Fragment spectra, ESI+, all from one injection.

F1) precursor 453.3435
ion at 96.0812, 13 C6H10N+
ion at 113.1075, 9 C6H13N2+
ion at 114.0915, 39 C6H12NO+
ion at 209.1647, 39 C12H21N2O+
ion at 226.1913, 11 C12H24N3O+
ion at 227.1755, 5 C12H23N2O2+
ion at 228.1593, 11 C12H22NO3+
ion at 322.2486, 38
ion at 339.2755, 3 C18H35N4O2+
ion at 340.2596, 5 C18H34N3O3+
ion at 435.3327, 70
ion at 453.3432, 100 C24H45N4O4+ precursor
Result: Composition C24H45N4O4+; not identified further. Class: Lactams. RT = 259 s

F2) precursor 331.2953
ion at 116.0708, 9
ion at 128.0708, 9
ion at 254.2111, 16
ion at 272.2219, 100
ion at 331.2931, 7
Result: Losses from the precursor: C3H9N to 272.2219. Candidate ion formulas, none certain: C18H39N2O3+ 0.59. The first would be C18H38N2O3 as [M+H]+. If C18H39N2O3+: assigned ions: 272.2219 C15H30NO3+, 128.0708 C6H10NO2+, 116.0708 C5H10NO2+. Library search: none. RT = 398 s

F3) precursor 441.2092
ion at 95.0858, 2 C7H11+
ion at 109.0656, 2 C7H9O+
ion at 125.0599, 2 C7H9O2+
ion at 135.0449, 2 C8H7O2+
ion at 147.0797, 2
ion at 166.0869, 2
ion at 171.0207, 12
ion at 197.0785, 2 C8H14NaO4+
ion at 202.0630, 20 C12H10O3+•
ion at 211.0952, 2 C9H16NaO4+
ion at 248.0933, 2
ion at 267.1213, 2 C12H20NaO5+
ion at 328.0948, 10
ion at 441.2100, 100 C20H34NaO9+ precursor
Result: Likely (AA-BD)2 linear, O=C(O)CCCCC(=O)OCCCCOC(=O)CCCCC(=O)OCCCCO (C20H34O9, [M+Na]+). This ion alone may not settle the call. RT = 437 s

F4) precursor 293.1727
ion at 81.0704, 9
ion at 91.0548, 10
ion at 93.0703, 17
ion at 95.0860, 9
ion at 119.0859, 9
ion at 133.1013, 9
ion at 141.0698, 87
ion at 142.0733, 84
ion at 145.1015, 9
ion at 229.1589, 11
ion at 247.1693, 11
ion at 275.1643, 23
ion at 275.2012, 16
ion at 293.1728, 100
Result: Losses from the precursor: H2O to 275.1643, CH2O2 to 247.1693. Low-mass fragments fit 95.0860 C7H11+, 93.0703 C7H9+, 91.0548 C7H7+, 81.0704 C6H9+. Formula: undetermined. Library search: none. RT = 505 s

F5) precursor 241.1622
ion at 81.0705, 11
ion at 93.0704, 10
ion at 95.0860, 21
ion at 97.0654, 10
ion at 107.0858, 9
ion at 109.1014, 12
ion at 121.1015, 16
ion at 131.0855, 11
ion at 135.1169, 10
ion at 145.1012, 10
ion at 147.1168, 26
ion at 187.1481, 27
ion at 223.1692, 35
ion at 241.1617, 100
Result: Low-mass fragments fit 135.1169 C10H15+, 109.1014 C8H13+, 107.0858 C8H11+, 97.0654 C6H9O+, 95.0860 C7H11+, 93.0704 C7H9+, 81.0705 C6H9+. Formula: undetermined. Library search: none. RT = 533 s

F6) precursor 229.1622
ion at 77.0059, 3 C2H5OS+
ion at 81.0705, 8 C6H9+
ion at 83.0862, 6 C6H11+
ion at 91.0217, 2 C3H7OS+
ion at 95.0860, 12 C7H11+
ion at 97.1018, 7 C7H13+
ion at 105.0369, 2 C4H9OS+
ion at 109.1015, 12 C8H13+
ion at 111.1174, 2 C8H15+
ion at 123.1170, 8 C9H15+
ion at 147.1169, 3 C11H15+
ion at 173.0977, 2
ion at 179.1794, 2 C13H23+
ion at 229.1620, 100 C13H25OS+ precursor
Result: Ion C13H25OS+, likely [M+H]+ of C13H24OS; structure open. RT = 539 s

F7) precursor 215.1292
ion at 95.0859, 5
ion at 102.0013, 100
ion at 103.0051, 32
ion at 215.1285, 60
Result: Likely Octhilinone, CCCCCCCCn1sccc1=O (C11H19NOS, [M+H]+). What was isolated is the M+1 isotope of that ion. RT = 563 s

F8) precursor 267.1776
ion at 79.0549, 6 C6H7+
ion at 81.0704, 10 C6H9+
ion at 91.0547, 6 C7H7+
ion at 93.0704, 12 C7H9+
ion at 95.0860, 13 C7H11+
ion at 107.0859, 9 C8H11+
ion at 109.1015, 8 C8H13+
ion at 119.0858, 6 C9H11+
ion at 121.1014, 13
ion at 133.1013, 9 C10H13+
ion at 135.1169, 7 C10H15+
ion at 147.1167, 12 C11H15+
ion at 249.1851, 8
ion at 267.1775, 100 C16H27OS+ precursor
Result: Tentative composition C16H27OS+. RT = 578 s

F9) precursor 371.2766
ion at 81.0705, 2 C6H9+
ion at 90.0919, 1
ion at 91.0581, 1
ion at 95.0860, 2 C7H11+
ion at 109.1014, 1 C8H13+
ion at 121.1014, 1
ion at 123.1172, 1 C9H15+
ion at 129.0546, 1 C6H9O3+
ion at 147.0649, 1 C6H11O4+
ion at 268.2628, 1
ion at 282.2787, 2
ion at 285.0104, 1
ion at 353.2883, 1
ion at 371.2768, 100 C19H40NaO5+ precursor
Result: Composition C19H40NaO5+; not identified further. Class: Organooxygen compounds. This ion alone may not settle the call. RT = 630 s

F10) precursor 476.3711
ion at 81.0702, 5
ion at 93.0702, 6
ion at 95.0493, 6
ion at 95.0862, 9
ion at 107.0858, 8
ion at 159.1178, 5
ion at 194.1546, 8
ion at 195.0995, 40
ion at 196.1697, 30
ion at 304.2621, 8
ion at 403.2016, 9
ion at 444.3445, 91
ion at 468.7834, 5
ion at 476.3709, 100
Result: Low-mass fragments fit 159.1178 C12H15+, 107.0858 C8H11+, 95.0862 C7H11+, 95.0493 C6H7O+, 93.0702 C7H9+, 81.0702 C6H9+. Formula: undetermined. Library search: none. RT = 673 s

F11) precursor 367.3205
ion at 81.0705, 33 C6H9+
ion at 83.0862, 20 C6H11+
ion at 93.0705, 15 C7H9+
ion at 95.0860, 51 C7H11+
ion at 107.0859, 16 C8H11+
ion at 109.1015, 30 C8H13+
ion at 121.1012, 43
ion at 135.1169, 40 C10H15+
ion at 149.1322, 20 C11H17+
ion at 237.0917, 16
ion at 331.3005, 27 C23H39O+
ion at 349.2173, 28
ion at 349.3098, 100
ion at 367.3196, 27 C23H43O3+ precursor
Result: Composition C23H43O3+; not identified further. RT = 675 s

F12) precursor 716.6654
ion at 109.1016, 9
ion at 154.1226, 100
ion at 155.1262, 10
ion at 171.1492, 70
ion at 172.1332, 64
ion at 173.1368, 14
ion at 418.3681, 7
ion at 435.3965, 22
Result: Low-mass fragments fit 109.1016 C8H13+. Candidate ion formulas, none certain: C45H86N3O3+ 0.35. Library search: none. RT = 762 s

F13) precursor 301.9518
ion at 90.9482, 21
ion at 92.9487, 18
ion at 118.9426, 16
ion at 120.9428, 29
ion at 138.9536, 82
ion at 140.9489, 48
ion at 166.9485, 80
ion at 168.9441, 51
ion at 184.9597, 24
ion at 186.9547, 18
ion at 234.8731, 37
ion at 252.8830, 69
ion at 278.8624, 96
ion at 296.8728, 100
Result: Likely inorganic or metal-containing ion. RT = 785 s

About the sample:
Source given for the study: environmental samples
Acquired on: Q Exactive
Preparation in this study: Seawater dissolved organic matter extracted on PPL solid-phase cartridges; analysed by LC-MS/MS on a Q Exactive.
Extract: PPL solid phase extraction
Material: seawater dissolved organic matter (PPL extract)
Setting: coastal survey (MBHUI)
Study: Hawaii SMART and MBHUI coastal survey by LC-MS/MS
Tags: DOM, Hawaii, Non-targeted LC-MS/MS
